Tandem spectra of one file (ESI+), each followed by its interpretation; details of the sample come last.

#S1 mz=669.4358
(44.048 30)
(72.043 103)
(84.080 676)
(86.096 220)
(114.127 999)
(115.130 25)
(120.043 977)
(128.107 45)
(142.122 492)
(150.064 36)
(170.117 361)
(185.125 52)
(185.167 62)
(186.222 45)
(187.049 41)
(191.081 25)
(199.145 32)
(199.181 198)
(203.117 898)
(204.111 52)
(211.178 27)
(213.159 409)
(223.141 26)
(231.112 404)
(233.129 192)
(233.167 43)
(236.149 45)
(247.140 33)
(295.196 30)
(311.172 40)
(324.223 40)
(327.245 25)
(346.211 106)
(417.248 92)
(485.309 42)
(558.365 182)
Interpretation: Fragments with one fitting formula: 170.117 C9H16NO2+, 142.122 C8H16NO+, 114.127 C7H16N+, 86.096 C5H12N+, 84.080 C5H10N+, 72.043 C3H6NO+. Often a marker: 86.096 (leucine or isoleucine immonium), 84.080 (lysine or pipecolate immonium); isomers are possible. It comes off at 8.0 min.

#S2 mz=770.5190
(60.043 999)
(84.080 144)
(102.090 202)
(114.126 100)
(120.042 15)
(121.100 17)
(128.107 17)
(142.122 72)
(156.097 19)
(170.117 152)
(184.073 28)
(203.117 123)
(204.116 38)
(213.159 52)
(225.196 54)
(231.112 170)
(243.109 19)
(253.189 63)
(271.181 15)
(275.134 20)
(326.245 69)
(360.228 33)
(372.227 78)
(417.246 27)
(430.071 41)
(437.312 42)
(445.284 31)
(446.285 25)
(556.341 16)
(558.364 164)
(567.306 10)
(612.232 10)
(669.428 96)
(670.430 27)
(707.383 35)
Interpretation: Fragments with one fitting formula: 170.117 C9H16NO2+, 142.122 C8H16NO+, 114.126 C7H16N+, 84.080 C5H10N+, 60.043 C2H6NO+. It comes off at 7.9 min.

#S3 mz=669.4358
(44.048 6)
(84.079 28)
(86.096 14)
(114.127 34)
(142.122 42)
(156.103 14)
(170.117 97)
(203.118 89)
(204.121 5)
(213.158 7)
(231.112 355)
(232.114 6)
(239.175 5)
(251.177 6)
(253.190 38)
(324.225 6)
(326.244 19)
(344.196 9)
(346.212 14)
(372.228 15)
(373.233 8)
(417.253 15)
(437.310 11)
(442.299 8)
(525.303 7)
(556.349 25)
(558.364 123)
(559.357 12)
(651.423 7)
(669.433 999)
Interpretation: Fragments with one fitting formula: 170.117 C9H16NO2+, 142.122 C8H16NO+, 114.127 C7H16N+. It comes off at 7.9 min.

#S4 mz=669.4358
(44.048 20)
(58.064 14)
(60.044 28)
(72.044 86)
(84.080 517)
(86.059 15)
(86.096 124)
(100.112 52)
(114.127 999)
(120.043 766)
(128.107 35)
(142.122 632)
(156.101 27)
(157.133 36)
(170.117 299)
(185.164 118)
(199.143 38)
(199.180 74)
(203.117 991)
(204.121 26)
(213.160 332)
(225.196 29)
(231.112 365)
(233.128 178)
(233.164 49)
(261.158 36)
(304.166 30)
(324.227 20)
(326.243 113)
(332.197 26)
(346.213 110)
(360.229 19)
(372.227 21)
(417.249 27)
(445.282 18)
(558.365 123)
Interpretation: Fragments with one fitting formula: 170.117 C9H16NO2+, 142.122 C8H16NO+, 114.127 C7H16N+, 100.112 C6H14N+, 86.096 C5H12N+, 84.080 C5H10N+, 72.044 C3H6NO+. Often a marker: 84.080 (lysine or pipecolate immonium); isomers are possible. It comes off at 7.9 min.

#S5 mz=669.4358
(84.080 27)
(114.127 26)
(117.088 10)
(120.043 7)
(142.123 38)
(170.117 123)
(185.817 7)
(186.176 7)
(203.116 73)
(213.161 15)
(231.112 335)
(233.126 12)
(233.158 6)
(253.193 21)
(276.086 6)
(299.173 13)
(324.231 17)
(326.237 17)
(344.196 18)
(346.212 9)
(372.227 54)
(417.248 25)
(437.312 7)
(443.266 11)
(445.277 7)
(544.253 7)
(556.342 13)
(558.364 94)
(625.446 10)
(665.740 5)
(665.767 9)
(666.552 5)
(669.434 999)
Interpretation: Fragments with one fitting formula: 170.117 C9H16NO2+, 114.127 C7H16N+, 84.080 C5H10N+. It comes off at 8.0 min.

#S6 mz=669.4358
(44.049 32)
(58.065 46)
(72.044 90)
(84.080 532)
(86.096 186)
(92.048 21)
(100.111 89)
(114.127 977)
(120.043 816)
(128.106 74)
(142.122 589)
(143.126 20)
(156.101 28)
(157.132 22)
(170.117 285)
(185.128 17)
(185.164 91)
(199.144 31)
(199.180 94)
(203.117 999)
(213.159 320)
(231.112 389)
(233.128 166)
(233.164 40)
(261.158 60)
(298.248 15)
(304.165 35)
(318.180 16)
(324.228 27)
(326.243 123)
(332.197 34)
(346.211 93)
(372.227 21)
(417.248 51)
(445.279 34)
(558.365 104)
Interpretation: Fragments with one fitting formula: 170.117 C9H16NO2+, 142.122 C8H16NO+, 128.106 C7H14NO+, 114.127 C7H16N+, 100.111 C6H14N+, 86.096 C5H12N+, 84.080 C5H10N+, 72.044 C3H6NO+. Often a marker: 86.096 (leucine or isoleucine immonium), 84.080 (lysine or pipecolate immonium); isomers are possible. It comes off at 7.9 min.

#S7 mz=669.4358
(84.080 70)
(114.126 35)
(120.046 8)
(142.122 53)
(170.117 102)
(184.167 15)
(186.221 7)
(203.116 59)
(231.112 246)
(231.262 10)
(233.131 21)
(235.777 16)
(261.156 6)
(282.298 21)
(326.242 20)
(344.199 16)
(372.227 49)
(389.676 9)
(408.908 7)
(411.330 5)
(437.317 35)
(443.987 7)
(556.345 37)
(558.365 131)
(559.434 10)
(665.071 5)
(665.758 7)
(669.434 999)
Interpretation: Fragments with one fitting formula: 170.117 C9H16NO2+, 142.122 C8H16NO+, 114.126 C7H16N+, 84.080 C5H10N+. Often a marker: 84.080 (lysine or pipecolate immonium); isomers are possible. It comes off at 8.0 min.

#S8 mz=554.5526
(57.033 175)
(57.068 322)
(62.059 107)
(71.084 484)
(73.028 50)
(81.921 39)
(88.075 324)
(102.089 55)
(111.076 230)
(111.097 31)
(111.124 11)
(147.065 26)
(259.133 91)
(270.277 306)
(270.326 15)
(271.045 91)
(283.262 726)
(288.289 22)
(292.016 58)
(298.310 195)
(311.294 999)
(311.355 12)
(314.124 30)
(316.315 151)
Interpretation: Fragments with one fitting formula: 88.075 C4H10NO+, 73.028 C3H5O2+, 71.084 C5H11+, 62.059 C2H8NO+, 57.033 C3H5O+. It comes off at 8.0 min.

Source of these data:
Species: Aspergillus christenseniae
Instrument: 6545 Q-TOF LC/MS
Medium: malt extract autolysate agar (Oxoid)
Setting: agar plate screening
Strain: IBT 22043
Study: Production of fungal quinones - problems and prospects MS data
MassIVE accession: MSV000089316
